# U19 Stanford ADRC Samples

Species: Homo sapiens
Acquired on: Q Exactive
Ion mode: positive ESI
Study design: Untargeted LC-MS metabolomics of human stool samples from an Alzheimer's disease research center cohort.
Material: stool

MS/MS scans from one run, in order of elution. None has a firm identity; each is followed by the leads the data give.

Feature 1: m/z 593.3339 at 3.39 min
s, 30-100%:
343.165 [C19H23N2O4+] / 344.173 [C19H24N2O4+•] / 345.179
m, 5-30%:
126.092 [C7H12NO+] / 166.086 [C9H12NO2+] / 180.102 [C10H14NO2+] / 285.160 [C17H21N2O2+] / 468.249 [C26H34N3O5+]
w, 0-5%:
83.086 [C6H11+] / 271.144 [C16H19N2O2+]
What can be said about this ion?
C33H45N4O6+; most likely C33H44N4O6 as [M+H]+. No structure assigned. Likely class: Tetrapyrroles and derivatives.
Chance of each structure for C33H44N4O6 [M+H]+: 16% CCC1=C(C)C(Cc2[nH]c(C=C3N=C(CC4NC(=O)C(C)C4CC)C(C)=C3CCC(=O)O)c(CCC(=O)O)c2C)NC1=O (in silico); 84% not listed

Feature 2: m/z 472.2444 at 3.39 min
s, 30-100%:
180.102 [C10H14NO2+]
m, 5-30%:
124.076 [C7H10NO+] / 168.066 [C8H10NO3+] / 168.102 [C9H14NO2+] / 181.106 / 303.171 [C17H23N2O3+] / 347.160 [C18H23N2O5+] / 348.164
w, 0-5%:
293.186 / 304.174
Best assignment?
C25H34N3O6+; most likely C25H33N3O6 as [M+H]+. No structure assigned. A better scan would help confirm this.

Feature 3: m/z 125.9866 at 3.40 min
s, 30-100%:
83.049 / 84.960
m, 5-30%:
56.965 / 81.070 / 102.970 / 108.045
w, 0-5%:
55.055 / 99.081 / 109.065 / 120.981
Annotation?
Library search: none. Formula: undetermined.

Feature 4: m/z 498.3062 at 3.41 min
s, 30-100%:
227.143 [C16H19O+] / 307.170 / 325.180 / 445.259 [C26H37O6+ (2 H2O + NH3 lost)] / 446.262
m, 5-30%:
99.044 [C5H7O2+] / 343.191 / 367.191 [C23H27O4+] / 409.238 [C26H33O4+ (H11NO4 lost)] / 427.248 [C26H35O5+ (H9NO3 lost)]
Best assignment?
C26H44NO8+; most likely C26H40O8 as [M+NH4]+. No structure assigned.

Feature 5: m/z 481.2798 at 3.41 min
s, 30-100%:
99.044 [C5H7O2+] / 127.076 [C7H11O2+] / 227.143 [C16H19O+] / 265.159 / 307.169 / 325.180 / 343.191 / 367.191 [C23H27O4+] / 409.237 [C26H33O4+ (H8O4 lost)] / 445.259 [C26H37O6+ (2 H2O lost)]
Annotation?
Best ion formula, uncertain: C26H41O8+. This ion alone may not settle the call.

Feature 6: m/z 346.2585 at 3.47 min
s, 30-100%:
125.060 [C7H9O2+] / 125.096 [C8H13O+] / 189.113 [C9H17O4+] / 295.154 / 313.165
m, 5-30%:
97.065 [C6H9O+] / 97.101 [C7H13+] / 171.102 [C9H15O3+] / 275.201 [C18H27O2+ (H9NO3 lost)] / 277.144
Annotation?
Best ion formula, uncertain: C18H36NO5+.

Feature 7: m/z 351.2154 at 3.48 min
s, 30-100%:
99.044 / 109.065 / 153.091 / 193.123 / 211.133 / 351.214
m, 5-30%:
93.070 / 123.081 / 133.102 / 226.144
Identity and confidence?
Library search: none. Formula: undetermined. By mass alone: 133.102 C10H13+, 123.081 C8H11O+, 109.065 C7H9O+, 99.044 C5H7O2+, 93.070 C7H9+.

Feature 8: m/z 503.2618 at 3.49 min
s, 30-100%:
503.262 [C26H40NaO8+ precursor]
m, 5-30%:
95.049 [C6H7O+] / 99.044 [C5H7O2+] / 107.086 [C8H11+] / 109.065 [C7H9O+] / 123.081 [C8H11O+] / 125.096 [C8H13O+] / 126.092 / 168.102 / 180.102
Annotation?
C26H40NaO8+; most likely C26H40O8 as [M+Na]+. No structure assigned. This ion alone may not settle the call.
